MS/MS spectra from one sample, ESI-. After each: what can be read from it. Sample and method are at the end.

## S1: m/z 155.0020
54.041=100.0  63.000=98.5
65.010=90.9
Tentative composition C3H7O5S-. A better scan would help confirm this. RT 64 s. Collision energy 77.

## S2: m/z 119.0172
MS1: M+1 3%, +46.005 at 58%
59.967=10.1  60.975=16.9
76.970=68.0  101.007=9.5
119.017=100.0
Tentative composition C4H7O2S-. Class: Sulfonyls. RT 64 s. Collision energy 77.
Fragment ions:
- 60.975 = CHOS- (C3H6O lost)
- 76.970 = CHO2S- (C3H6 lost)
- 101.007 = C4H5OS- (H2O lost)
- 119.017 = C4H7O2S- (precursor)

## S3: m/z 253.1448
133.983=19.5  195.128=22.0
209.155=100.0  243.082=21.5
Likely formula C14H22O4 ([M-H]-, ion C14H21O4-). The spectrum may be mixed. RT 64 s. Collision energy 77.
Fragment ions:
- 209.155 = C13H21O2- (CO2 lost)
Chance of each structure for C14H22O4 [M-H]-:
- C=C1C(=O)OC(CCCCCCCC)C1C(=O)O, p=36%
- something else, p=64%

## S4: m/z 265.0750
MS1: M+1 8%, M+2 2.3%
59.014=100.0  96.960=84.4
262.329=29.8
Tentative composition C10H17O6S-. RT 66 s. Collision energy 77.
Fragment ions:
- 59.014 = C2H3O2-
- 96.960 = HO4S-

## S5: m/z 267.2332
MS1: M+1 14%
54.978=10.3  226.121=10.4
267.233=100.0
Tentative composition C17H31O2-. A better scan would help confirm this. RT 66 s. Collision energy 77.

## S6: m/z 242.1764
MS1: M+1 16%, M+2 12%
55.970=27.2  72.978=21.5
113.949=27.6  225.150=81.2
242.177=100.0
Tentative composition C13H24NO3-. RT 66 s. Collision energy 77.
Fragment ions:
- 225.150 = C13H21O3- (NH3 lost)
- 242.177 = C13H24NO3- (precursor)
Chance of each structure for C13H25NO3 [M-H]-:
- Val-C8:0, CCCCCCCC(=O)NC(C(=O)O)C(C)C, p=14%
- N-Undecanoylglycine, CCCCCCCCCCC(=O)NCC(=O)O, p=9%
- 8-(pentanoylamino)octanoic acid, CCCCC(=O)NCCCCCCCC(=O)O, p=6%
- Ala-C10:0, CCCCCCCCCC(=O)NC(C)C(=O)O, p=6%
- something else, p=65%

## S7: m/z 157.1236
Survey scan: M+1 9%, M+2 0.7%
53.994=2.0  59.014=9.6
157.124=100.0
Likely formula C9H18O2 ([M-H]-, ion C9H17O2-). A better scan would help confirm this. RT 67 s. Collision energy 77.
Fragment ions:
- 59.014 = C2H3O2- (C7H14 lost)
- 157.124 = C9H17O2- (precursor)

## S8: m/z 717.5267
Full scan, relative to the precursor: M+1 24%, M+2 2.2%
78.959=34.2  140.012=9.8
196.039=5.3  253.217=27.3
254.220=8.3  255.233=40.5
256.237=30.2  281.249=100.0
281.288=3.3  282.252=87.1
Probably PE 34:1, C39H76NO8P, as [M-H]-. What was isolated is the M+1 isotope of that ion. RT 67 s. Collision energy 77.

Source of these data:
Mass spectrometer: Thermo Orbitrap Exploris 240
Run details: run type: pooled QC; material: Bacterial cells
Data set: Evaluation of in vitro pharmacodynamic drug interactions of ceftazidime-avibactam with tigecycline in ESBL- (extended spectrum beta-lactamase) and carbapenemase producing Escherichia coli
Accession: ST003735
